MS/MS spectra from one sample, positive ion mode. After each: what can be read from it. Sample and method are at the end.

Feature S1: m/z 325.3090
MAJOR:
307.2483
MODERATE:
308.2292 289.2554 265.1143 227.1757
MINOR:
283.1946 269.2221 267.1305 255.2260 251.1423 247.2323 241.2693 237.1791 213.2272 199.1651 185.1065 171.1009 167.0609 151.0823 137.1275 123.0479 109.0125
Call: Best ion formula, uncertain: C21H41O2+. This scan alone may not settle the call. Some main peaks are unassigned, so the spectrum may be mixed. Eluted at 33.0 min.

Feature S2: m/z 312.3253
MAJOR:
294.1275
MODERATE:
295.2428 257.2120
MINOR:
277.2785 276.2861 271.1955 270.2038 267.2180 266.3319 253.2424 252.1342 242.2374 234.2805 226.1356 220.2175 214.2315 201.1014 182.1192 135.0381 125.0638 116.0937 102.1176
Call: Composition C20H42NO+; not identified further. This scan alone may not settle the call. Eluted at 33.9 min.

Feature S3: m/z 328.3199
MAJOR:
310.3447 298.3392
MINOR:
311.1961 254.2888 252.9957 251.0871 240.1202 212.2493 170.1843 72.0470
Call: Best ion formula, uncertain: C20H42NO2+. This scan alone may not settle the call. Some main peaks are unassigned, so the spectrum may be mixed. Eluted at 32.9 min.

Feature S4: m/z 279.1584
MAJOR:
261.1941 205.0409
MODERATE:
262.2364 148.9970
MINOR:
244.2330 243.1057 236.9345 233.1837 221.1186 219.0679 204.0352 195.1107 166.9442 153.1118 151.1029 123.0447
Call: Composition C16H23O4+; not identified further. This scan alone may not settle the call. Some main peaks are unassigned, so the spectrum may be mixed. Eluted at 33.8 min.

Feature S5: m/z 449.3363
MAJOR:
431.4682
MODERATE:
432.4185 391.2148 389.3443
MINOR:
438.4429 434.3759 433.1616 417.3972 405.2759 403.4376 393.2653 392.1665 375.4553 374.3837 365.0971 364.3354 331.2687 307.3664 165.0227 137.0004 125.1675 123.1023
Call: Best ion formula, uncertain: C26H45N2O4+. This scan alone may not settle the call. Some main peaks are unassigned, so the spectrum may be mixed. Eluted at 33.8 min.

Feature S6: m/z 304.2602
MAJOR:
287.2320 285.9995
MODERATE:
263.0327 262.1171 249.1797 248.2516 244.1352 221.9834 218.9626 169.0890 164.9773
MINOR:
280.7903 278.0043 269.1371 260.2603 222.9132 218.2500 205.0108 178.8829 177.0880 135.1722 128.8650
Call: Best ion formula, uncertain: C18H35NNaO+. Another ion of the same compound would help confirm this. Some main peaks are unassigned, so the spectrum may be mixed. Eluted at 33.3 min.

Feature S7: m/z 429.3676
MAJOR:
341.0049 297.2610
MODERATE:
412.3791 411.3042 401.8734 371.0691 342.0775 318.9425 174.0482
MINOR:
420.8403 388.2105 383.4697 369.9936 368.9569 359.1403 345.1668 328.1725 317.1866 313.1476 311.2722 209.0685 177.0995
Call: Likely siloxane background ion. This scan alone may not settle the call. Estimated probability 0.93. Eluted at 33.7 min.

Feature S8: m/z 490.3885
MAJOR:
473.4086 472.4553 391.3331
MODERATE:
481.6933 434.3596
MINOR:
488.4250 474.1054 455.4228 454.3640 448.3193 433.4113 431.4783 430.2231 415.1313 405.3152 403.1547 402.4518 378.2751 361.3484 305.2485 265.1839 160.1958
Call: Best ion formula, uncertain: C30H52NO4+. Eluted at 32.7 min.

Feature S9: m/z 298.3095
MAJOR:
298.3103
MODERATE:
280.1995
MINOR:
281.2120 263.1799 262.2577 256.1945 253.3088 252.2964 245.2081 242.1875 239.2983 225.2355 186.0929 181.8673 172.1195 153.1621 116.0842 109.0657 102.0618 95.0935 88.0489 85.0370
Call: Best ion formula, uncertain: C19H40NO+. Eluted at 32.9 min.

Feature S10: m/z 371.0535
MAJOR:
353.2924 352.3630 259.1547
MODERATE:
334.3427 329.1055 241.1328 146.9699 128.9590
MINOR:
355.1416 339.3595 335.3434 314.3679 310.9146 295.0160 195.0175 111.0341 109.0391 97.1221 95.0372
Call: Likely metal adduct ion. This scan alone may not settle the call. Estimated probability 0.75. Eluted at 33.4 min.

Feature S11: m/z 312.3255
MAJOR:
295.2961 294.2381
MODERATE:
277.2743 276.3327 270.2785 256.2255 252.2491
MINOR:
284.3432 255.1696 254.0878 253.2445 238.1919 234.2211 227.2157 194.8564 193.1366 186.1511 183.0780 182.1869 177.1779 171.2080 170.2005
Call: Best ion formula, uncertain: C20H42NO+. This scan alone may not settle the call. Eluted at 32.9 min.

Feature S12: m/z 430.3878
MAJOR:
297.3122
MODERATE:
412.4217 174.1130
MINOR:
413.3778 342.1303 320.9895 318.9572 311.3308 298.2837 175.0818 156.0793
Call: Composition C25H52NO4+; not identified further. This scan alone may not settle the call. Eluted at 33.3 min.

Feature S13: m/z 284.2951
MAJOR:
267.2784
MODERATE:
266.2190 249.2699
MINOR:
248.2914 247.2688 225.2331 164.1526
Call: Best ion formula, uncertain: C18H38NO+. This scan alone may not settle the call. Some main peaks are unassigned, so the spectrum may be mixed. Eluted at 32.8 min.

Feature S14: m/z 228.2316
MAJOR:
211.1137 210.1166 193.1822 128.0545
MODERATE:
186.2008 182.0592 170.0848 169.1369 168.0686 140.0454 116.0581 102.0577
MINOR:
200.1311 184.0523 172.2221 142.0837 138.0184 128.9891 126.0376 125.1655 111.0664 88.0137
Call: Best ion formula, uncertain: C14H30NO+. This scan alone may not settle the call. Some main peaks are unassigned, so the spectrum may be mixed. Eluted at 33.5 min.

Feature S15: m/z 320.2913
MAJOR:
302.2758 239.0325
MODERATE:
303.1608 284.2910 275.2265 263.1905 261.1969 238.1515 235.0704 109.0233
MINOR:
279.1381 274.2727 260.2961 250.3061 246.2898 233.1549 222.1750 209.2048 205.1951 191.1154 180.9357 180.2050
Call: Best ion formula, uncertain: C19H39NNaO+. Another ion of the same compound would help confirm this. Some main peaks are unassigned, so the spectrum may be mixed. Eluted at 33.4 min.

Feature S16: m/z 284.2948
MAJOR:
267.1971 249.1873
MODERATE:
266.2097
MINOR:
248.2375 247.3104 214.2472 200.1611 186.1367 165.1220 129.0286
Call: Best ion formula, uncertain: C18H38NO+. This scan alone may not settle the call. Some main peaks are unassigned, so the spectrum may be mixed. Eluted at 33.8 min.

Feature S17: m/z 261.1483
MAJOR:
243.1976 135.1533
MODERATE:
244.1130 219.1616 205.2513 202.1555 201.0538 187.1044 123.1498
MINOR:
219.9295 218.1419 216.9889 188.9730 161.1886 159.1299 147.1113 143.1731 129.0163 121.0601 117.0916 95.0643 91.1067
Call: Best ion formula, uncertain: C16H21O3+. This scan alone may not settle the call. Some main peaks are unassigned, so the spectrum may be mixed. Eluted at 32.7 min.

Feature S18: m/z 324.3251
MAJOR:
324.3257 [C21H42NO+ (precursor)]
MODERATE:
307.2994 [C21H39O+ (NH3 lost)] 289.2891 [C21H37+ (H2O + NH3 lost)]
MINOR:
184.1697 [C11H22NO+ (C10H20 lost)] 177.1639 [C13H21+ (C8H21NO lost)] 163.1482 [C12H19+ (C9H23NO lost)] 156.1384 [C9H18NO+ (C12H24 lost)] 149.1325 [C11H17+ (C10H25NO lost)] 142.1228 [C8H16NO+ (C13H26 lost)] 139.1117 [C9H15O+ (C12H27N lost)] 135.1167 [C10H15+ (C11H27NO lost)] 128.1069 [C7H14NO+ (C14H28 lost)] 125.0961 [C8H13O+ (C13H29N lost)] 123.1167 [C9H15+] 121.1012 [C9H13+] 114.0912 [C6H12NO+] 111.1166 [C8H15+] 111.0805 [C7H11O+] 109.1011 [C8H13+] 100.0754 [C5H10NO+] 97.1009 [C7H13+] 95.0852 [C7H11+]
Call: Likely formula C21H41NO ([M+H]+, ion C21H42NO+). Class: Fatty Acyls. Estimated probability 0.94. Eluted at 33.8 min.

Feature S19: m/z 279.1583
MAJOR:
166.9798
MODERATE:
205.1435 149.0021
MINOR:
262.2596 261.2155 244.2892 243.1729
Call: Composition C16H23O4+; not identified further. This scan alone may not settle the call. Some main peaks are unassigned, so the spectrum may be mixed. Eluted at 32.6 min.

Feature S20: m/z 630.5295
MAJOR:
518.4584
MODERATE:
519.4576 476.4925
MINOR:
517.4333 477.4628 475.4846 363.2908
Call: Likely inorganic or metal-containing ion. This scan alone may not settle the call. Estimated probability 0.71. Eluted at 33.1 min.

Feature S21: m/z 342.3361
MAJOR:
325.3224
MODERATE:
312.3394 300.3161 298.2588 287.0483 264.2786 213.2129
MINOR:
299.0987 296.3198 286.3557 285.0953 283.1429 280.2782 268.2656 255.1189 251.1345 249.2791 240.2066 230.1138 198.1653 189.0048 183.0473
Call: Best ion formula, uncertain: C21H44NO2+. Some main peaks are unassigned, so the spectrum may be mixed. Eluted at 32.8 min.

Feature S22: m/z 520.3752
MAJOR:
348.3626 [C24H46N+ (C3H9O6P lost)]
MODERATE:
520.3727 [C27H55NO6P+ (precursor)] 502.3659 [C27H53NO5P+ (H2O lost)] 366.3728 [C24H48NO+ (C3H7O5P lost)]
MINOR:
446.3396 [C24H49NO4P+ (C3H6O2 lost)] 155.0105 [C3H8O5P+]
Call: Probably LPC O-19:2, C27H54NO6P, as [M+H]+. Estimated probability 0.81. Eluted at 33.5 min.

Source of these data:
Sample origin: Homo sapiens
Acquired on: LTQ Orbitrap Velos
Study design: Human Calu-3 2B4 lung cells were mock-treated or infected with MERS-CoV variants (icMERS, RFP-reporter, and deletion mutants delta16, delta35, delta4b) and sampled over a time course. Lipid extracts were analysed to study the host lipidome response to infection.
Material: Calu-3 2B4 cells
Time: 7 hours
Method: lipidomics, positive mode
Treatment: mock infection
Dataset: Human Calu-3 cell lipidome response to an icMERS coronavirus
